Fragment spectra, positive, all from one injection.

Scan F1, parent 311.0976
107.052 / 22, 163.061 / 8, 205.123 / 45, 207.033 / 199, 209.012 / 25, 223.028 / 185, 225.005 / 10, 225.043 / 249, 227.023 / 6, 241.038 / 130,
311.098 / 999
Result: Likely siloxane background ion. Estimated probability 0.95. Eluted at 8.2 min.

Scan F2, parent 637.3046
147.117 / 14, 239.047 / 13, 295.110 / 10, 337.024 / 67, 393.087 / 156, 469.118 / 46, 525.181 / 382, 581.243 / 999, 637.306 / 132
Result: Mass differences fit C4H8 to 581.243. Ranked ion formulas (unconfirmed): C29H49O15+, score 0.87. If right, neutral C29H48O15, [M+H]+. Assuming C29H49O15+: main product ions: 581.243 C25H41O15+, 525.181 C21H33O15+, 469.118 C17H25O15+, 393.087 C11H21O15+, 337.024 C7H13O15+. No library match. Eluted at 7.8 min.

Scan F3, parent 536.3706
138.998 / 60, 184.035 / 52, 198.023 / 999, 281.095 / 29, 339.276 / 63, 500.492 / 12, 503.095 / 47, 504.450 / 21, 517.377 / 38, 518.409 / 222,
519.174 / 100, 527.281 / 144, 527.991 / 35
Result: Tentative composition C27H55NO7P+. Eluted at 8.7 min.

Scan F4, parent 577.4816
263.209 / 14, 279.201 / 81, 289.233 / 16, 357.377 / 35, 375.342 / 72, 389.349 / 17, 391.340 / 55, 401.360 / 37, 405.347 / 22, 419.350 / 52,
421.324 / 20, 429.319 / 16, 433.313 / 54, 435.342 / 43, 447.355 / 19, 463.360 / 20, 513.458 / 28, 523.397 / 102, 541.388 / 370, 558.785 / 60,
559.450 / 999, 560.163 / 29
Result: The ion is C36H65O5+. A better scan would help confirm this. Much of the strong signal is not assigned to this ion. Eluted at 8.5 min.

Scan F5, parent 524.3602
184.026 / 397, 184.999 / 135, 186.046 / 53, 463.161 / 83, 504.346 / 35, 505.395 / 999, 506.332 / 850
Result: Tentative composition C26H53NO7P+. What was isolated is the M+2 isotope of that ion. Eluted at 7.8 min.

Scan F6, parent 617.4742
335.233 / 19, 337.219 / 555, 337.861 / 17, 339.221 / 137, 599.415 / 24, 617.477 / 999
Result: Tentative composition C36H66NaO6+. A better scan would help confirm this. Eluted at 8.4 min.

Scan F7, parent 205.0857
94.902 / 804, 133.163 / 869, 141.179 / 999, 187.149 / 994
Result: Tentative composition C12H13O3+. A better scan would help confirm this. Eluted at 7.9 min.

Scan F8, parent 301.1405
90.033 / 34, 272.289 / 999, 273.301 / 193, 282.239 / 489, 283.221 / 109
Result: Tentative composition C16H22NaO4+. Much of the strong signal is not assigned to this ion. Eluted at 8.4 min.

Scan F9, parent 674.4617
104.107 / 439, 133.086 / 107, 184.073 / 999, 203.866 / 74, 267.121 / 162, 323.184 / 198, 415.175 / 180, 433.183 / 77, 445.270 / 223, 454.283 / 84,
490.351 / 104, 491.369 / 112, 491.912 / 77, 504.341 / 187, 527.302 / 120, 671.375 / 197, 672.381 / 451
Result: By mass alone: 133.086 C6H13O3+, 104.107 C5H14NO+. Formula: undetermined. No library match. Eluted at 8.1 min.

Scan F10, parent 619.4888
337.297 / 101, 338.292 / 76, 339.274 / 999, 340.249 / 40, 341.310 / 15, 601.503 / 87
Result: Tentative composition C36H68NaO6+. A better scan would help confirm this. Eluted at 8.6 min.

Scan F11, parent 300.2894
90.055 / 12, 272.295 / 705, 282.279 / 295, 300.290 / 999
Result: Ion C18H38NO2+, likely [M+H]+ of C18H37NO2; structure open. Estimated probability 0.77. Eluted at 8.6 min.
Peak assignments: 300.290 precursor; 282.279 C18H36NO+ (H2O lost); 272.295 C17H38NO+ (CO lost)

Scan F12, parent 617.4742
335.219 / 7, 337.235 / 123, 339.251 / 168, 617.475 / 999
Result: Tentative composition C36H66NaO6+. Estimated probability 0.68. Eluted at 8.8 min.
Peak assignments: 617.475 precursor; 339.251 C18H36NaO4+; 337.235 C18H34NaO4+; 335.219 C18H32NaO4+

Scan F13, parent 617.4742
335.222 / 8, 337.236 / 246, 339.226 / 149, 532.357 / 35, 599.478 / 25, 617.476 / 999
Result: Tentative composition C36H66NaO6+. Estimated probability 0.90. Eluted at 8.2 min.
Peak assignments: 617.476 precursor; 337.236 C18H34NaO4+

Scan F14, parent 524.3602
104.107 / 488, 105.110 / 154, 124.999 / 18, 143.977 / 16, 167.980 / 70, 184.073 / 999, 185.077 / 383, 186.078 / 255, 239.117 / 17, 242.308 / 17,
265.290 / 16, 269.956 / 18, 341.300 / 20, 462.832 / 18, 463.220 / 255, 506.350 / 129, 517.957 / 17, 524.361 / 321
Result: The ion is C26H53NO7P+. What was isolated is the M+2 isotope of that ion. Estimated probability 0.92. Eluted at 7.8 min.

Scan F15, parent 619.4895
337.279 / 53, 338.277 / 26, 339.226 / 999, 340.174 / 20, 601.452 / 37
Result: Tentative composition C36H68NaO6+. A better scan would help confirm this. Much of the strong signal is not assigned to this ion. Eluted at 8.7 min.

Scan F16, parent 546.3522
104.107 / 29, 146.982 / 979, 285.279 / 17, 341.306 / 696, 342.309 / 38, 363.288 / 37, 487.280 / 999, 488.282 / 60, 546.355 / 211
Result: Tentatively the lipid LPC 18:0 (C26H54NO7P, [M+Na]+). Estimated probability 0.52. Eluted at 8.5 min.
Peak assignments: 546.355 precursor; 487.280 C23H45NaO7P+ (C3H9N lost); 341.306 C21H41O3+; 146.982 C2H5NaO4P+

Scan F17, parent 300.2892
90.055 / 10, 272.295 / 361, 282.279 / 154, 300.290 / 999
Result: Ion C18H38NO2+, likely [M+H]+ of C18H37NO2; structure open. Estimated probability 0.77. Eluted at 8.4 min.
Peak assignments: 300.290 precursor; 282.279 C18H36NO+ (H2O lost); 272.295 C17H38NO+ (CO lost)

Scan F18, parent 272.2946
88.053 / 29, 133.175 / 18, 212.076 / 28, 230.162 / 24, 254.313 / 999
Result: The ion is C17H38NO+. A better scan would help confirm this. Much of the strong signal is not assigned to this ion. Eluted at 7.7 min.

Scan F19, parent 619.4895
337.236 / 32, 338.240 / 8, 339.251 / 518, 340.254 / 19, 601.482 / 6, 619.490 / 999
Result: Tentative composition C36H68NaO6+. Estimated probability 0.61. Eluted at 8.7 min.
Peak assignments: 619.490 precursor; 339.251 C18H36NaO4+

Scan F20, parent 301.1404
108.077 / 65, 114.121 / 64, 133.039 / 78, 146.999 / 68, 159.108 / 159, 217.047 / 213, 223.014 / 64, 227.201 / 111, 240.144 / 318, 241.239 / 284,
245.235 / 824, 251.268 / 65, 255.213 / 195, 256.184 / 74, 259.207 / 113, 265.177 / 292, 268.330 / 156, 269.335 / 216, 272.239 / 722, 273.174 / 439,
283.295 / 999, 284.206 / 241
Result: The ion is C16H22NaO4+. This ion alone may not settle the call. Eluted at 7.9 min.

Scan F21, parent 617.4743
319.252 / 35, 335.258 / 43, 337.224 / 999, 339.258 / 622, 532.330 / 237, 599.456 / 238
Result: Tentative composition C36H66NaO6+. A better scan would help confirm this. Eluted at 8.1 min.

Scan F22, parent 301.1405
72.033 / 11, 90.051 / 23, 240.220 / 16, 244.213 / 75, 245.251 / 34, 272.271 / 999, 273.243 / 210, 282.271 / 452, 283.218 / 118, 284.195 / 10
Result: Tentative composition C16H22NaO4+. This ion alone may not settle the call. Much of the strong signal is not assigned to this ion. Eluted at 8.2 min.

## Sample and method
Organism or sample type: Homo sapiens
Study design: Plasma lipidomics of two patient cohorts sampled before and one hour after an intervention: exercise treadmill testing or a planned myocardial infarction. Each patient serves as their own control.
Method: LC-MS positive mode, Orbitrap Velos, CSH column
Material: plasma
Extract: modified Folch chloroform/methanol
Project: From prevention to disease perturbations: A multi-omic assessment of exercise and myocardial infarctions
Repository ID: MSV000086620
